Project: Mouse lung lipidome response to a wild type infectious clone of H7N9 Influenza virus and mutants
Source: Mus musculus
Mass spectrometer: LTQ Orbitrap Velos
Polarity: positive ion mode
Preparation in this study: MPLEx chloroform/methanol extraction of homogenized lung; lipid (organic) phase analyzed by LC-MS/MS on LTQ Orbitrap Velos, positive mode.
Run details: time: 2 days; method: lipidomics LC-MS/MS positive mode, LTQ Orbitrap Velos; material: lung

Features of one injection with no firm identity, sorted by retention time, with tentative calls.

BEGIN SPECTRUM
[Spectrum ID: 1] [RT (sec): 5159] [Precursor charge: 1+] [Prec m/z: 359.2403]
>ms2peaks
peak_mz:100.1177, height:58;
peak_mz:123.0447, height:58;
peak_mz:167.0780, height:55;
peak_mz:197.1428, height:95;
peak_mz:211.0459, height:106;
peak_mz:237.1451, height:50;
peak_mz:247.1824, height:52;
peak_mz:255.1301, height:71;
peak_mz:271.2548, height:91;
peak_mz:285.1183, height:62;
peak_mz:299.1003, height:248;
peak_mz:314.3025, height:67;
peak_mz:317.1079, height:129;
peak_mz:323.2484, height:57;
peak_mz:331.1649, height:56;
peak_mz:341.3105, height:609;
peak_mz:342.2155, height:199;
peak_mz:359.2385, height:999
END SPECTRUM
Neutral losses: NH3 to 342.2155. Low-mass fragments fit 123.0447 C7H7O2+.

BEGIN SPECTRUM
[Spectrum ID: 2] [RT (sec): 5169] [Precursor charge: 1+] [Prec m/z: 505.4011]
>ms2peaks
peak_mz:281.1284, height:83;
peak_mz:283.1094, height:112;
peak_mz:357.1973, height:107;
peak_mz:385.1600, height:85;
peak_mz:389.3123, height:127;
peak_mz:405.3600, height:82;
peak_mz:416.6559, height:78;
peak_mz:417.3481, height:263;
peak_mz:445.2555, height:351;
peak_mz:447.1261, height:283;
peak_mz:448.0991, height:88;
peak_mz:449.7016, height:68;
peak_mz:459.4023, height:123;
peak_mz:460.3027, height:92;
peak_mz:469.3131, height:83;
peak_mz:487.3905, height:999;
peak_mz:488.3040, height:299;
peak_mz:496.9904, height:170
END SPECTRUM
Ion formula probably C30H53N2O4+.

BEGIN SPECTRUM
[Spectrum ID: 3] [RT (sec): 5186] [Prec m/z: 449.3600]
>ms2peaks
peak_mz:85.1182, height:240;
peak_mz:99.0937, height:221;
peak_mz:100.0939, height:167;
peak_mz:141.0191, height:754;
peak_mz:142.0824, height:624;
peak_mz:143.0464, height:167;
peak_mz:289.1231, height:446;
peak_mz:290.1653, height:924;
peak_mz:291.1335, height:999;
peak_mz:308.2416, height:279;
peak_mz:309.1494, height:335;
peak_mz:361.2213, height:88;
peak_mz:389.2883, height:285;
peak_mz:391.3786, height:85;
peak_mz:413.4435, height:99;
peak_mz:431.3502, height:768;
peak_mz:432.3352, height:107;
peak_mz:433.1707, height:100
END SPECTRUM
Neutral losses: NH3 to 432.3352, H2O to 431.3502. Low-mass fragments fit 141.0191 C6H5O4+.

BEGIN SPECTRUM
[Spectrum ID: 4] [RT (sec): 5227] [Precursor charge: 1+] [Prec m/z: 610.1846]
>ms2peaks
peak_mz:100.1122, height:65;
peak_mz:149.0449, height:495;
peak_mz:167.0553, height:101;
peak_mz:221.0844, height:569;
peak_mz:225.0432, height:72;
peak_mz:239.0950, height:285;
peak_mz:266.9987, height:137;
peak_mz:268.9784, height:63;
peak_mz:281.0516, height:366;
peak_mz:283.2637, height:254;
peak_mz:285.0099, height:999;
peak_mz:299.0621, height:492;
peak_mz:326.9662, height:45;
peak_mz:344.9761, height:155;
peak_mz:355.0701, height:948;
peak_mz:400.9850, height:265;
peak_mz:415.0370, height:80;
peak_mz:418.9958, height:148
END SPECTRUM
Low-mass fragments fit 149.0449 C5H9O5+, 100.1122 C6H14N+.

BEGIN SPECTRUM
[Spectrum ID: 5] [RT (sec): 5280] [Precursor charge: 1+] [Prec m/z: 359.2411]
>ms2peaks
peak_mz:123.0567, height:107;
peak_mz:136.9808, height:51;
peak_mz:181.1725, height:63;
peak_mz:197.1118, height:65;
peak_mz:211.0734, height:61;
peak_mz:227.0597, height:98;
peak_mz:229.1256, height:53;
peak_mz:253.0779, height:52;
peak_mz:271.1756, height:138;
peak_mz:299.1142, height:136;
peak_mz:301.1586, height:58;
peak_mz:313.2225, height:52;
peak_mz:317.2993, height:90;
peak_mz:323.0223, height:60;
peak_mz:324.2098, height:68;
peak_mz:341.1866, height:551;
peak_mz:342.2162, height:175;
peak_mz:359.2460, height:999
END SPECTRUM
Neutral losses: NH3 to 342.2162.

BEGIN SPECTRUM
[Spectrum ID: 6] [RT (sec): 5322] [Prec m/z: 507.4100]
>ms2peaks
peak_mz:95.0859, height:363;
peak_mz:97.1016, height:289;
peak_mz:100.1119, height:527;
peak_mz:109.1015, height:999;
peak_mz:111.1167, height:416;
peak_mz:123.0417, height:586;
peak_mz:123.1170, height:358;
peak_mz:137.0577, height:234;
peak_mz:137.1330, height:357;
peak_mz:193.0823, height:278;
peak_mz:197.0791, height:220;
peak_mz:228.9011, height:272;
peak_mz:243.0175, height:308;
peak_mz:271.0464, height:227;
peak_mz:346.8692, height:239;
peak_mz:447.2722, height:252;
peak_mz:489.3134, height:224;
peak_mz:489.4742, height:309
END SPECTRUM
Low-mass fragments fit 137.1330 C10H17+, 123.1170 C9H15+, 111.1167 C8H15+, 109.1015 C8H13+, 100.1119 C6H14N+, 97.1016 C7H13+, 95.0859 C7H11+.

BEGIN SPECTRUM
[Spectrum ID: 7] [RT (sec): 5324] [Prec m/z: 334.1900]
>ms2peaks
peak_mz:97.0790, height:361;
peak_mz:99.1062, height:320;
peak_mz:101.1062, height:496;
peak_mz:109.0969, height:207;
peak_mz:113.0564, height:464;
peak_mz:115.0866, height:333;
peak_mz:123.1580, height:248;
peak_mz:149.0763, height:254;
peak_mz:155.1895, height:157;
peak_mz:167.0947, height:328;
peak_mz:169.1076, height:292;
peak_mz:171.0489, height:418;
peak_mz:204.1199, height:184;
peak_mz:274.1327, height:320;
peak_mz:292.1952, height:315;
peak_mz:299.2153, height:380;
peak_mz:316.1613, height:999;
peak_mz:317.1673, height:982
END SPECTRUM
Low-mass fragments fit 115.0866 C5H11N2O+.

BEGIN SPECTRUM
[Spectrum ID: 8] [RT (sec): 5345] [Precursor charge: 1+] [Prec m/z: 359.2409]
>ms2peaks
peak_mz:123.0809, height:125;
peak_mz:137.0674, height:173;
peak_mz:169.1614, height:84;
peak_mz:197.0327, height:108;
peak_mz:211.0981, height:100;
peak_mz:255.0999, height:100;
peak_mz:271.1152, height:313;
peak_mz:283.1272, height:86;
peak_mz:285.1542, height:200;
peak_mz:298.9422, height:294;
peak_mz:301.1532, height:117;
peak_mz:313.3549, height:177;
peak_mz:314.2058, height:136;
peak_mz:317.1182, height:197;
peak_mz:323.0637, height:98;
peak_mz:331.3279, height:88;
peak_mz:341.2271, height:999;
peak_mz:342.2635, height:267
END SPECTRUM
Low-mass fragments fit 123.0809 C8H11O+.

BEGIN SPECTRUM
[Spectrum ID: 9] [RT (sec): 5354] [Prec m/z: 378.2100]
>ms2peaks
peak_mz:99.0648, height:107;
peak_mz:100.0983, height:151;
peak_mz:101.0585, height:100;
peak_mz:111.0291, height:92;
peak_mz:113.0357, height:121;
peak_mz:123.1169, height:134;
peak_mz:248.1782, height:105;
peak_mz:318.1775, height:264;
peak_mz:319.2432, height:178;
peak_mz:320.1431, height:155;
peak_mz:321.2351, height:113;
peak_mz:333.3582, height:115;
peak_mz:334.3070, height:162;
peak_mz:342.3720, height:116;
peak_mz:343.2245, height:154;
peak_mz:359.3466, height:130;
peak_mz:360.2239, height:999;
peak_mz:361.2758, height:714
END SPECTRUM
Low-mass fragments fit 123.1169 C9H15+.
